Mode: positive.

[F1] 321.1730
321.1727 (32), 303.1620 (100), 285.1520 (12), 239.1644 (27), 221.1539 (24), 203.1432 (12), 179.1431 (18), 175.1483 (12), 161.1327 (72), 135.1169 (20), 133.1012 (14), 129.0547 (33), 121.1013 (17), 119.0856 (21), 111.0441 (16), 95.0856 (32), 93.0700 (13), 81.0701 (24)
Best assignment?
Losses from the precursor: H2O to 303.1620, 2 H2O to 285.1520. Formula candidates: C15H29O5S+ (100% of fragment height). The first would be C15H28O5S as [M+H]+. If C15H29O5S+: peaks explained: 303.1620 C15H27O4S+, 285.1520 C15H25O3S+, 239.1644 C14H23O3+, 221.1539 C14H21O2+, 203.1432 C14H19O+, 179.1431 C12H19O+, 175.1483 C13H19+, 161.1327 C12H17+, 135.1169 C10H15+, 133.1012 C10H13+, 129.0547 C6H9O3+, 121.1013 C9H13+, 119.0856 C9H11+, 111.0441 C6H7O2+, 95.0856 C7H11+, 93.0700 C7H9+, 81.0701 C6H9+. Retention 2.4 min.

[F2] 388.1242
195.0652 (26, C10H11O4+ (C6H11NO6 lost)), 177.0547 (24, C10H9O3+), 150.0269 (3), 149.0235 (100, C8H5O3+), 85.0286 (1)
Annotation?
Tentatively CCOC(=O)c1ccccc1C(=O)OC1OC(C(=O)O)C(O)C(O)C1O or a related isomer (C16H18O10, [M+NH4]+). Likely class: Organooxygen compounds. Retention 2.5 min.
Possible structures for C16H18O10 [M+NH4]+ (probability): CCOC(=O)c1ccccc1C(=O)OC1OC(C(=O)O)C(O)C(O)C1O: 69% | not listed: 31%

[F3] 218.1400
200.1284 (13, C10H18NO3+ (H2O lost)), 162.1126 (10, C7H16NO3+ (C3H4O lost)), 144.0657 (100, C6H10NO3+ (C4H10O lost)), 141.0910 (8, C8H13O2+ (C2H7NO2 lost)), 125.0962 (32, C8H13O+ (C2H7NO3 lost)), 123.0805 (15, C8H11O+ (C2H9NO3 lost)), 109.1014 (8, C8H13+ (C2H7NO4 lost)), 98.0601 (43, C5H8NO+ (C5H12O3 lost)), 97.1013 (35, C7H13+ (C3H7NO4 lost)), 95.0856 (14, C7H11+ (C3H9NO4 lost)), 86.9901 (10), 85.0286 (23, C4H5O2+ (C6H15NO2 lost)), 83.0857 (8, C6H11+ (C4H9NO4 lost)), 81.0701 (22, C6H9+ (C4H11NO4 lost)), 76.0396 (77, C2H6NO2+ (C8H14O2 lost)), 67.0547 (8, C5H7+ (C5H13NO4 lost)), 58.9955 (9), 55.0548 (22, C4H7+ (C6H13NO4 lost))
What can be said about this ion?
Composition C10H20NO4+; not identified further. Likely class: Carboxylic acids and derivatives. A better scan would help confirm this. Retention 2.5 min.

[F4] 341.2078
341.2078 (100, C17H29N2O5+ (precursor)), 282.1326 (4, C14H20NO5+ (C3H9N lost)), 277.1423 (2, C16H21O4+ (CH8N2O lost)), 198.1128 (3, C10H16NO3+ (C7H13NO2 lost)), 180.1021 (2), 163.0755 (2), 144.1021 (10, C7H14NO2+ (C10H15NO3 lost)), 141.0187 (2), 138.0916 (2), 133.0649 (2), 110.0966 (2), 103.0391 (4, C4H7O3+), 100.0759 (2), 93.0702 (2, C7H9+), 85.0286 (52, C4H5O2+), 76.0760 (2, C3H10NO+), 69.0703 (51, C5H9+), 60.0813 (19, C3H10N+)
What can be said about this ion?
Tentative composition C17H29N2O5+. A better scan would help confirm this. Retention 2.6 min.

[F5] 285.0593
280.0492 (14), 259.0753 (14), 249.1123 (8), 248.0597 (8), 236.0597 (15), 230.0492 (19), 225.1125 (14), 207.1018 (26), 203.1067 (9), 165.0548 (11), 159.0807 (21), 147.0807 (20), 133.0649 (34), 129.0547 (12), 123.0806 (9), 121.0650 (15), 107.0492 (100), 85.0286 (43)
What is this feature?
Small ions: 123.0806 C8H11O+, 121.0650 C8H9O+, 85.0286 C4H5O2+. Formula candidates: C12H13O8+ (57% of fragment height). Retention 2.7 min.

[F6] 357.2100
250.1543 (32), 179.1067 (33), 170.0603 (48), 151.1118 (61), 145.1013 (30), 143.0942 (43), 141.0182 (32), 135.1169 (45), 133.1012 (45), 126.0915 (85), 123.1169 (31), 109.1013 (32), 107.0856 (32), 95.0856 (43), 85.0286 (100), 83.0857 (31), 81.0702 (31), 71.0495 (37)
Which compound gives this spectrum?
Small ions: 145.1013 C11H13+, 135.1169 C10H15+, 133.1012 C10H13+, 126.0915 C7H12NO+, 123.1169 C9H15+, 109.1013 C8H13+, 107.0856 C8H11+, 95.0856 C7H11+, 85.0286 C4H5O2+, 83.0857 C6H11+, 81.0702 C6H9+, 71.0495 C4H7O+. Retention 2.7 min.

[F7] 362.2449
362.2442 (30, C20H32N3O3+ (precursor)), 345.2177 (23, C20H29N2O3+ (NH3 lost)), 293.1855 (8, C16H25N2O3+ (C4H7N lost)), 285.1958 (8, C18H25N2O+ (C2H7NO2 lost)), 237.1598 (9, C13H21N2O2+ (C7H11NO lost)), 221.1369 (5), 220.1335 (100, C13H18NO2+ (C7H14N2O lost)), 208.1332 (2), 206.1176 (4, C12H16NO2+ (C8H16N2O lost)), 202.1227 (4, C13H16NO+ (C7H16N2O2 lost)), 194.1176 (4, C11H16NO2+ (C9H16N2O lost)), 168.1019 (5, C9H14NO2+ (C11H18N2O lost)), 160.1122 (12, C11H14N+), 126.0915 (6, C7H12NO+), 95.0856 (2), 83.0858 (3), 76.0396 (3), 70.0655 (28, C4H8N+)
Identity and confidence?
Tentative composition C20H32N3O3+. A better scan would help confirm this. Retention 2.9 min.

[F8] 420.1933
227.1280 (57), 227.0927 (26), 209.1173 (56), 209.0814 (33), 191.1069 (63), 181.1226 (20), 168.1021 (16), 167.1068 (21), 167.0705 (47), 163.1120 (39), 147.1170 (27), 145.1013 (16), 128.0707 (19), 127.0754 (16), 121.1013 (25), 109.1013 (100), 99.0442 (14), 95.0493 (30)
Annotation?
Small ions: 163.1120 C11H15O+, 147.1170 C11H15+, 145.1013 C11H13+, 121.1013 C9H13+, 109.1013 C8H13+, 99.0442 C5H7O2+, 95.0493 C6H7O+. Formula candidates: C21H27FN3O5+ (100% of fragment height). Retention 3.0 min.

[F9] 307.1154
307.1152 (100, C14H20NaO6+ (precursor)), 289.1052 (6, C14H18NaO5+ (H2O lost)), 271.2047 (6), 253.1950 (6), 243.1584 (9), 229.1430 (5), 225.1483 (12), 183.1383 (17, C11H19O2+ (C3HNaO4 lost)), 181.1055 (11), 180.1020 (7), 170.0600 (10), 165.1274 (8, C11H17O+ (C3H3NaO5 lost)), 147.1170 (10, C11H15+ (C3H5NaO6 lost)), 147.0803 (6, C10H11O+ (C4H9NaO5 lost)), 119.0858 (8, C9H11+ (C5H9NaO6 lost)), 95.0857 (5, C7H11+), 85.0286 (22, C4H5O2+), 81.0702 (7, C6H9+)
Best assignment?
Tentative composition C14H20NaO6+. Retention 3.1 min.

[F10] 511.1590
335.2210 (17), 335.1832 (5), 317.2134 (16), 299.2009 (13), 281.1894 (8), 268.0772 (3), 267.0740 (100), 192.0421 (19, C11H7NNaO+), 189.1278 (19, C13H17O+), 180.1021 (6, C10H14NO2+), 171.1174 (3), 170.0607 (17, C11H8NO+), 165.0914 (8, C10H13O2+), 147.1168 (5, C11H15+), 141.0186 (10, C6H5O4+), 131.0856 (5, C10H11+), 98.0214 (24, C2H5NNaO2+), 85.0286 (5, C4H5O2+)
What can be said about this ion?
Tentative composition C26H24N4NaO6+. This ion alone may not settle the call. Retention 3.1 min.

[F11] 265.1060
247.1331 (1), 247.0973 (2), 223.0967 (32, C12H15O4+ (H3NaO lost)), 205.0860 (11, C12H13O3+ (H5NaO2 lost)), 166.0580 (3), 165.0547 (100, C9H9O3+ (C3H9NaO2 lost)), 163.0755 (5, C10H11O2+ (C2H7NaO3 lost)), 151.0754 (9, C9H11O2+ (C3H7NaO3 lost)), 147.0764 (5), 147.0443 (2), 136.0758 (7), 135.0804 (2), 130.0499 (42), 129.0658 (5), 101.0710 (1), 91.0543 (7, C7H7+ (C5H11NaO5 lost)), 84.0445 (8), 83.0605 (2)
What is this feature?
Likely formula C12H18O5 ([M+Na]+, ion C12H18NaO5+). A better scan would help confirm this. Retention 3.1 min.

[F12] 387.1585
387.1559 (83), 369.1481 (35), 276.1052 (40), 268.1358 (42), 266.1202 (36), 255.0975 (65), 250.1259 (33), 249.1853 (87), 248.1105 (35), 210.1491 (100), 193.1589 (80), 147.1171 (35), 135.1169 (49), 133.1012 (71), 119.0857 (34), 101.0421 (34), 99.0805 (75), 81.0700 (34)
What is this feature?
Losses from the precursor: H2O to 369.1481. Formula candidates: C17H27N2O6S+ (100% of fragment height). The first would be C17H26N2O6S as [M+H]+. If C17H27N2O6S+: peaks explained: 369.1481 C17H25N2O5S+, 276.1052 C15H18NO2S+, 268.1358 C14H22NO2S+, 266.1202 C14H20NO2S+, 255.0975 C11H15N2O5+, 250.1259 C14H20NOS+, 249.1853 C16H25O2+, 248.1105 C14H18NOS+, 210.1491 C12H20NO2+, 193.1589 C13H21O+, 147.1171 C11H15+, 135.1169 C10H15+, 133.1012 C10H13+, 119.0857 C9H11+, 101.0421 C5H9S+, 99.0805 C6H11O+, 81.0700 C6H9+. Retention 3.2 min.

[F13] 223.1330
205.1591 (8), 181.0861 (100, C10H13O3+ (C3H6 lost)), 177.0912 (6, C11H13O2+ (C2H6O lost)), 163.1483 (10), 163.0755 (13, C10H11O2+ (C3H8O lost)), 149.0963 (6, C10H13O+ (C3H6O2 lost)), 135.0805 (9, C9H11O+ (C4H8O2 lost)), 121.1013 (9, C9H13+ (C4H6O3 lost)), 121.0649 (26, C8H9O+ (C5H10O2 lost)), 109.1012 (7, C8H13+ (C5H6O3 lost)), 107.0856 (10, C8H11+ (C5H8O3 lost)), 99.0804 (6, C6H11O+ (C7H8O2 lost)), 95.0857 (12, C7H11+ (C6H8O3 lost)), 93.0700 (12, C7H9+ (C6H10O3 lost)), 81.0701 (9, C6H9+ (C7H10O3 lost)), 79.0545 (6, C6H7+ (C7H12O3 lost)), 71.0859 (5, C5H11+ (C8H8O3 lost)), 67.0547 (9, C5H7+ (C8H12O3 lost))
Best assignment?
Likely formula C13H18O3 ([M+H]+, ion C13H19O3+). Retention 3.2 min.

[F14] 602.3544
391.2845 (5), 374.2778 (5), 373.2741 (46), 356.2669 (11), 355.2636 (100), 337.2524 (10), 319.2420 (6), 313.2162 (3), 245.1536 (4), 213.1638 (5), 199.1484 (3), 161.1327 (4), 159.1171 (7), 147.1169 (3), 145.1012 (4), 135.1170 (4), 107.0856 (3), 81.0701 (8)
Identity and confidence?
Composition C30H52NO11+; not identified further. Much of the strong signal is not assigned to this ion. Retention 3.3 min.

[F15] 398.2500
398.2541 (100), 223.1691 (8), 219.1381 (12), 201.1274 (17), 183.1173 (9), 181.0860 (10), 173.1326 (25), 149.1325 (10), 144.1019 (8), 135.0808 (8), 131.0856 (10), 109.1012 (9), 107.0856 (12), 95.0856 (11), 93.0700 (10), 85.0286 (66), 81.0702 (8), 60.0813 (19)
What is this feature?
Small ions: 173.1326 C13H17+, 149.1325 C11H17+, 135.0808 C9H11O+, 131.0856 C10H11+, 109.1012 C8H13+, 107.0856 C8H11+, 95.0856 C7H11+, 93.0700 C7H9+, 85.0286 C4H5O2+, 81.0702 C6H9+, 60.0813 C3H10N+. Commonly read as 85.0286 (the acylcarnitine marker), though other structures fit. Retention 3.4 min.

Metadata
Organism or sample type: Homo sapiens
Instrument: Q Exactive
Extract: methanol
Material: urine
Method: C18 positive ESI, Q Exactive
Clinical group: healthy
Title: Amerindians UrbanizationGradient
